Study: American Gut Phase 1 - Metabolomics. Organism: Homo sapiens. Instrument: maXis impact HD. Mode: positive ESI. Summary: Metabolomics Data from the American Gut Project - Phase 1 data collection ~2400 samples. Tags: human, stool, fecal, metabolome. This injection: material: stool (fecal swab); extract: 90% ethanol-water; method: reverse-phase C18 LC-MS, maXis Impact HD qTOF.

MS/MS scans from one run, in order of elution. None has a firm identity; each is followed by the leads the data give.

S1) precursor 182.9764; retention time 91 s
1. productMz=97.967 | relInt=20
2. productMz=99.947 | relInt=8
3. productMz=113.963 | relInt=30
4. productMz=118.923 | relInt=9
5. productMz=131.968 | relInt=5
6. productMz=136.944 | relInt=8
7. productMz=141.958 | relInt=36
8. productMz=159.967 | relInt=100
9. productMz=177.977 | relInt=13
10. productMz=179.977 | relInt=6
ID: Likely inorganic or metal-containing ion. Estimated probability 0.80.

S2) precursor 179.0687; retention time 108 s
1. productMz=91.055 | relInt=53 | label=C7H7+ loss of CH5NaO3
2. productMz=97.065 | relInt=39 | label=C6H9O+ loss of C2H3NaO2
3. productMz=119.050 | relInt=100 | label=C8H7O+ loss of H5NaO2
4. productMz=161.008 | relInt=39
ID: Tentative composition C8H12NaO3+. This scan alone may not settle the call. Estimated probability 0.79.

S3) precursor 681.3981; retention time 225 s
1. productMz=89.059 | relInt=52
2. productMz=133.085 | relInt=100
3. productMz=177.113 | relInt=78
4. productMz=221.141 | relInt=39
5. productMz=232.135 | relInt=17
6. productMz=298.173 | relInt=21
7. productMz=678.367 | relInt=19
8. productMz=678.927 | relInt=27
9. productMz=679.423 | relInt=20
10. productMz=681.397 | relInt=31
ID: Small ions: 89.059 C4H9O2+. Commonly read as 89.059 (polyethylene glycol unit), though other structures fit.

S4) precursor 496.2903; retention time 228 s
1. productMz=89.059 | relInt=27 | label=C4H9O2+
2. productMz=133.087 | relInt=35
3. productMz=166.092 | relInt=20
4. productMz=210.116 | relInt=18
5. productMz=247.168 | relInt=15 | label=C16H23O2+
6. productMz=254.141 | relInt=13
7. productMz=461.254 | relInt=43 | label=C26H37O7+ loss of H2O + NH3
8. productMz=479.264 | relInt=100 | label=C26H39O8+ loss of NH3
9. productMz=480.266 | relInt=22
10. productMz=481.266 | relInt=19
ID: Tentative composition C26H42NO8+. This ion alone may not settle the call. Estimated probability 0.84.

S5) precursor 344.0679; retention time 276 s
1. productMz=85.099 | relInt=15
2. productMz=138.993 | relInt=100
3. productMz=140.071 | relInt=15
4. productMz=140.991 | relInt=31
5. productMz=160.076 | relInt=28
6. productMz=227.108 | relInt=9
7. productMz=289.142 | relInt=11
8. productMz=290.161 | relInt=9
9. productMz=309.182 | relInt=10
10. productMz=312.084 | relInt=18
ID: Tentative composition C18H15ClNO4+.

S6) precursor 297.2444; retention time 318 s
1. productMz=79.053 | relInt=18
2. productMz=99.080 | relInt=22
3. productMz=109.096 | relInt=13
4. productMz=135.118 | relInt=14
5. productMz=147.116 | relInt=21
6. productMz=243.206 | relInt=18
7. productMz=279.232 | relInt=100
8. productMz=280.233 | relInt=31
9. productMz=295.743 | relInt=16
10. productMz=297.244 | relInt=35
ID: Composition C18H33O3+; not identified further. This scan alone may not settle the call.

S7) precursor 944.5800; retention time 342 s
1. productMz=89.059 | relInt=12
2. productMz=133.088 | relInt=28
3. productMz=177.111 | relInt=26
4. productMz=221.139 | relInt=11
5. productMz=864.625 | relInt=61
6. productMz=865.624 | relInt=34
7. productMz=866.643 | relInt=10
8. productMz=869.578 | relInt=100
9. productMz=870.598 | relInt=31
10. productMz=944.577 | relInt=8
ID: Losses from the precursor: SO3 to 864.625. Small ions: 89.059 C4H9O2+.
